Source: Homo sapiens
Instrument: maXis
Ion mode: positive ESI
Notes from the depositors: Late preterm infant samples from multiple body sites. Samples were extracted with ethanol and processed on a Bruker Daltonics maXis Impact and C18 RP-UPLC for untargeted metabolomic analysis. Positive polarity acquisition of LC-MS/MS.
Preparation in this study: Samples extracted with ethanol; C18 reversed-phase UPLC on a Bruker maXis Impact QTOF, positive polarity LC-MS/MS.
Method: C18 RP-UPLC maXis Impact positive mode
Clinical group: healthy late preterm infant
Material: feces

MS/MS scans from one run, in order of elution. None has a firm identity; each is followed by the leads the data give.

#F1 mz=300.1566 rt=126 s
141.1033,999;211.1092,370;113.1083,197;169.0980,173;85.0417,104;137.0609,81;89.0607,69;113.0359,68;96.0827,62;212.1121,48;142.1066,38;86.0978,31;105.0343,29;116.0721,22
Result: Ion C13H22N3O5+, likely [M+H]+ of C13H21N3O5; structure open. Likely class: Carboxylic acids and derivatives.
Peak formulas, by exact mass: 211.1092 = C10H15N2O3+ | 169.0980 = C8H13N2O2+ | 141.1033 = C7H13N2O+ | 137.0609 = C8H9O2+ | 113.1083 = C6H13N2+ | 113.0359 = C4H5N2O2+ | 96.0827 = C6H10N+ | 89.0607 = C4H9O2+ | 85.0417 = C3H5N2O+

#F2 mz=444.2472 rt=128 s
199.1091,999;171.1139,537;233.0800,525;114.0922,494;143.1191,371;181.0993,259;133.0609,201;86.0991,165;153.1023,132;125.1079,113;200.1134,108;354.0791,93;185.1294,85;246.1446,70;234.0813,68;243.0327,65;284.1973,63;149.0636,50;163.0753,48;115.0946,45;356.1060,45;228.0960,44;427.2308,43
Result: Ion C19H34N5O7+, likely [M+H]+ of C19H33N5O7; structure open.
Peak formulas, by exact mass: 284.1973 = C14H26N3O3+ | 246.1446 = C10H20N3O4+ | 199.1091 = C9H15N2O3+ | 185.1294 = C9H17N2O2+ | 181.0993 = C9H13N2O2+ | 171.1139 = C8H15N2O2+ | 163.0753 = C10H11O2+ | 153.1023 = C8H13N2O+ | 143.1191 = C7H15N2O+ | 133.0609 = C4H9N2O3+ | 125.1079 = C7H13N2+ | 114.0922 = C6H12NO+

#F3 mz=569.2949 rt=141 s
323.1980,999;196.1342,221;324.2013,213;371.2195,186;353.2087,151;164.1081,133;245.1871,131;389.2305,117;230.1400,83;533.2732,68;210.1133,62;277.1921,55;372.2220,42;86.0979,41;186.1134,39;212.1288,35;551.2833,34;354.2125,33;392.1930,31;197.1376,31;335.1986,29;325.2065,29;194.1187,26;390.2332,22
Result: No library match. Tentative formulas, best first: C24H45N2O13+, score 0.24. Losses from the precursor: C6H12O6 to 389.2305, C12H20O10 to 245.1871.

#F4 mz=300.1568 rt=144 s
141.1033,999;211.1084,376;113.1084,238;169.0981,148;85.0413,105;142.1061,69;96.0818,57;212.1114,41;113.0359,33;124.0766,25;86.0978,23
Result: Ion C13H22N3O5+, likely [M+H]+ of C13H21N3O5; structure open. Likely class: Carboxylic acids and derivatives.
Peak formulas, by exact mass: 211.1084 = C10H15N2O3+ | 169.0981 = C8H13N2O2+ | 141.1033 = C7H13N2O+ | 113.1084 = C6H13N2+ | 96.0818 = C6H10N+ | 85.0413 = C3H5N2O+

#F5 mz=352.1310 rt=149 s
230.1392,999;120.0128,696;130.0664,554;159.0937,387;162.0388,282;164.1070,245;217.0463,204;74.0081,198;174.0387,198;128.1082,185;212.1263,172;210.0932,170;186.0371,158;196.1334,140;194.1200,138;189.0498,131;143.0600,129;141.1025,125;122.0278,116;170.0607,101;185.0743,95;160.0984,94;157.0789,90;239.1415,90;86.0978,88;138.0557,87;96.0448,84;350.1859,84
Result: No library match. No confident formula. Low-mass fragments fit 130.0664 C9H8N+, 86.0978 C5H12N+. Possible markers: 130.0664 (indole methylene).

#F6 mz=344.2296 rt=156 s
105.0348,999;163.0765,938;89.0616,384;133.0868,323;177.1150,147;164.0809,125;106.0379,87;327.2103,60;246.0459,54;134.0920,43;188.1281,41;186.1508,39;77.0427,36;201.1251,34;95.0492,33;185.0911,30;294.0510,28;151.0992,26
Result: [M+NH4]+ of C14H30O8, probably heptaethylene glycol, OCCOCCOCCOCCOCCOCCOCCO. Likely class: Organooxygen compounds.
Peak formulas, by exact mass: 188.1281 = C9H18NO3+ | 163.0765 = C10H11O2+ | 133.0868 = C6H13O3+ from *CCOCCOCCO | 105.0348 = C7H5O+ | 89.0616 = C4H9O2+ from *CCOCCO
Candidates for C14H30O8 [M+NH4]+, with the chance of each: heptaethylene glycol, OCCOCCOCCOCCOCCOCCOCCO: 87% | something else: 13%

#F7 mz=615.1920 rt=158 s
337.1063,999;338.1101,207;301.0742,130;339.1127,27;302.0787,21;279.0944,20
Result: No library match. No confident formula.

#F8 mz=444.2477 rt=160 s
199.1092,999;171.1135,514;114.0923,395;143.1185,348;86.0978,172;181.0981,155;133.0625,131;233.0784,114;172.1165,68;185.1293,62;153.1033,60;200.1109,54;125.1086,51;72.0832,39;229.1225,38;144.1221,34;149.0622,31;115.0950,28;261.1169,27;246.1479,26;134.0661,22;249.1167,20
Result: Ion C19H34N5O7+, likely [M+H]+ of C19H33N5O7; structure open.
Peak formulas, by exact mass: 233.0784 = C8H13N2O6+ | 199.1092 = C9H15N2O3+ | 185.1293 = C9H17N2O2+ | 181.0981 = C9H13N2O2+ | 171.1135 = C8H15N2O2+ | 153.1033 = C8H13N2O+ | 143.1185 = C7H15N2O+ | 133.0625 = C4H9N2O3+ | 125.1086 = C7H13N2+ | 114.0923 = C6H12NO+ | 86.0978 = C5H12N+

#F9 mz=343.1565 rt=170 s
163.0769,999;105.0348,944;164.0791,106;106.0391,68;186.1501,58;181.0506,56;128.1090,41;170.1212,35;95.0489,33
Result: Tentatively Di(propylene glycol) dibenzoate, CC(COCC(C)OC(=O)c1ccccc1)OC(=O)c1ccccc1 (C20H22O5, [M+H]+). Likely class: Benzene and substituted derivatives.
Peak formulas, by exact mass: 181.0506 = C9H9O4+ | 163.0769 = C10H11O2+ | 105.0348 = C7H5O+
Candidates for C20H22O5 [M+H]+, with the chance of each: Di(propylene glycol) dibenzoate, CC(COCC(C)OC(=O)c1ccccc1)OC(=O)c1ccccc1: 60% | 2-(2-benzoyloxypropoxy)propyl benzoate, CC(COC(=O)c1ccccc1)OCC(C)OC(=O)c1ccccc1: 11% | 3-(3-benzoyloxypropoxy)propyl benzoate, O=C(OCCCOCCCOC(=O)c1ccccc1)c1ccccc1: 10% | 2-(1-benzoyloxypropan-2-yloxy)propyl benzoate, CC(COC(=O)c1ccccc1)OC(C)COC(=O)c1ccccc1: 9% | something else: 10%

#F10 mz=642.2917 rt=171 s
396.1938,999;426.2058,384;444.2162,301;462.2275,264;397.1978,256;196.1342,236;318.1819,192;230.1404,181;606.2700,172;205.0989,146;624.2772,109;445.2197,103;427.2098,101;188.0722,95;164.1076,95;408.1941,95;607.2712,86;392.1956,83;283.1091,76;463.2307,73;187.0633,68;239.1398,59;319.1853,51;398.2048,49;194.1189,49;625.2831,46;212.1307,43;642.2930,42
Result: Ion formula probably C29H44N3O13+.
Peak formulas, by exact mass: 642.2930 = C29H44N3O13+ (precursor) | 624.2772 = C29H42N3O12+ | 606.2700 = C29H40N3O11+ | 462.2275 = C23H32N3O7+ | 398.2048 = C16H32NO10+ | 392.1956 = C17H30NO9+ | 318.1819 = C17H24N3O3+ | 283.1091 = C16H15N2O3+ | 239.1398 = C12H19N2O3+ | 230.1404 = C11H20NO4+ | 212.1307 = C11H18NO3+ | 205.0989 = C11H13N2O2+ | 196.1342 = C11H18NO2+ | 194.1189 = C11H16NO2+ | 188.0722 = C11H10NO2+ | 164.1076 = C10H14NO+

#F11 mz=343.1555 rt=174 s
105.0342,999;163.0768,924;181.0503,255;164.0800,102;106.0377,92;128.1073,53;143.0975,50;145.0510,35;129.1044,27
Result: Tentatively Di(propylene glycol) dibenzoate, CC(COCC(C)OC(=O)c1ccccc1)OC(=O)c1ccccc1 (C20H22O5, [M+H]+). Likely class: Benzene and substituted derivatives.
Peak formulas, by exact mass: 181.0503 = C9H9O4+ | 163.0768 = C10H11O2+ | 105.0342 = C7H5O+
Candidates for C20H22O5 [M+H]+, with the chance of each: Di(propylene glycol) dibenzoate, CC(COCC(C)OC(=O)c1ccccc1)OC(=O)c1ccccc1: 60% | 2-(2-benzoyloxypropoxy)propyl benzoate, CC(COC(=O)c1ccccc1)OCC(C)OC(=O)c1ccccc1: 11% | 3-(3-benzoyloxypropoxy)propyl benzoate, O=C(OCCCOCCCOC(=O)c1ccccc1)c1ccccc1: 10% | 2-(1-benzoyloxypropan-2-yloxy)propyl benzoate, CC(COC(=O)c1ccccc1)OC(C)COC(=O)c1ccccc1: 9% | something else: 10%

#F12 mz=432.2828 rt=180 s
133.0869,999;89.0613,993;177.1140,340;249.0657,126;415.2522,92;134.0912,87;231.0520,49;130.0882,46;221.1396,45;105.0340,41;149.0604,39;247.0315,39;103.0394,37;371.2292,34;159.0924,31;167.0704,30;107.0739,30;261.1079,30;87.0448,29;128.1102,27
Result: [M+NH4]+ of C18H38O10, probably Nonaethylene glycol, OCCOCCOCCOCCOCCOCCOCCOCCOCCO. Likely class: Organooxygen compounds.
Peak formulas, by exact mass: 415.2522 = C18H39O10+ | 221.1396 = C10H21O5+ from *CCOCCOCCOCCOCCO | 177.1140 = C8H17O4+ from *CCOCCOCCOCCO | 133.0869 = C6H13O3+ from *CCOCCOCCO | 105.0340 = C7H5O+ | 89.0613 = C4H9O2+ from *CCOCCO
Candidates for C18H38O10 [M+NH4]+, with the chance of each: Nonaethylene glycol, OCCOCCOCCOCCOCCOCCOCCOCCOCCO: 86% | something else: 14%

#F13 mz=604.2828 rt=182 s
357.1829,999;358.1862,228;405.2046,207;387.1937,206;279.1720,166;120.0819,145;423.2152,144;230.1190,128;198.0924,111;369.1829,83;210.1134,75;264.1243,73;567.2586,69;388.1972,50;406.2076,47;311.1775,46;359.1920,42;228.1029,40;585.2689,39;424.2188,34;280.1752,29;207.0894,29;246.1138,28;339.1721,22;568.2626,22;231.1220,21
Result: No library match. No confident formula. Low-mass fragments fit 120.0819 C8H10N+.

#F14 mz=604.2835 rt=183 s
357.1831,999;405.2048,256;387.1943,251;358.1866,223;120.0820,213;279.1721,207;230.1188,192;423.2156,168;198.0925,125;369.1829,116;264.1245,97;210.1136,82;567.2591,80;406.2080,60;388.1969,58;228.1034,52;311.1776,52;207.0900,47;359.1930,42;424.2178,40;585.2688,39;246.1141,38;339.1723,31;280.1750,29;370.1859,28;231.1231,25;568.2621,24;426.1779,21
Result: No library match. Tentative formulas, best first: C35H43NO6P+, score 0.11. Low-mass fragments fit 120.0820 C8H10N+. Possible markers: 120.0820 (phenylalanine immonium).

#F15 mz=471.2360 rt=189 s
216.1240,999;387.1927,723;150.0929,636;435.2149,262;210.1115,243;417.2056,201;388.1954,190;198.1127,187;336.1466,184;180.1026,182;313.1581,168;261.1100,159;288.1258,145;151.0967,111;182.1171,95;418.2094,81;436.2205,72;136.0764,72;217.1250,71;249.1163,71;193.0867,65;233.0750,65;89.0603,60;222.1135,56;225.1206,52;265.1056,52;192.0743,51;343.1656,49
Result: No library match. Tentative formulas, best first: C22H35N2O9+, score 0.12. Losses from the precursor: 2 H2O to 435.2149, 3 H2O to 417.2056. Low-mass fragments fit 89.0603 C4H9O2+.

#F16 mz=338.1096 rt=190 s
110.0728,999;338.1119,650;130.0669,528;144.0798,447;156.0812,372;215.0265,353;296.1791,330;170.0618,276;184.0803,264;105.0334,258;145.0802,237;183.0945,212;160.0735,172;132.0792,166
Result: Ion formula probably C18H18NaO5+. What was isolated is the M+1 isotope of that ion.

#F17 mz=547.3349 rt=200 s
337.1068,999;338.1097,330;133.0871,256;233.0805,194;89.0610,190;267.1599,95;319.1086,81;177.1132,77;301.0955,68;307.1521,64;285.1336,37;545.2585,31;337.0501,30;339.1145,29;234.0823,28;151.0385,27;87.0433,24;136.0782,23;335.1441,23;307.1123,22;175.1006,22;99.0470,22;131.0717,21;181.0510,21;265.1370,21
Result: The ion is C24H51O13+. Much of the strong signal is not assigned to this ion.

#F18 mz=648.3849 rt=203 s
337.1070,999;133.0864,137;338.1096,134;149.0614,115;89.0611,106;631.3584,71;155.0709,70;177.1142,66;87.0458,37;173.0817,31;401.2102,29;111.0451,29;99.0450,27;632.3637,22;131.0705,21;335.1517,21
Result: Ion C28H58NO15+, likely [M+NH4]+ of C28H54O15; structure open.
Peak formulas, by exact mass: 631.3584 = C28H55O15+ | 337.1070 = C20H17O5+ | 177.1142 = C8H17O4+ | 155.0709 = C8H11O3+ | 149.0614 = C9H9O2+ | 133.0864 = C6H13O3+ | 89.0611 = C4H9O2+
Candidates for C28H54O15 [M+NH4]+, with the chance of each: O=C(O)CCCCC(=O)OCCOCCOCCOCCOCCOCCOCCOCCOCCOCCOCCO: 4% | OCCOCCOCCOCCOCCOCCOC1COC2C(OCCOCCOCCOCCOCCO)COC12 (in silico): 3% | O=C(CCCCC(=O)OCCOCCOCCOCCOCCOCCO)OCCOCCOCCOCCOCCO (in silico): 3% | something else: 90%

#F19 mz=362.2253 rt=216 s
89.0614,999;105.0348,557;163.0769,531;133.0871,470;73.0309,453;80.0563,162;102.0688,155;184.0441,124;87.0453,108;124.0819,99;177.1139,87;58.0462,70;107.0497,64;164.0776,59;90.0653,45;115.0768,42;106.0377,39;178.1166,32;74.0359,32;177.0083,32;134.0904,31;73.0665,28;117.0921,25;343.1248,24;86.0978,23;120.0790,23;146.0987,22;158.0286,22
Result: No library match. No confident formula. Low-mass fragments fit 89.0614 C4H9O2+, 87.0453 C4H7O2+. Possible markers: 89.0614 (polyethylene glycol unit).
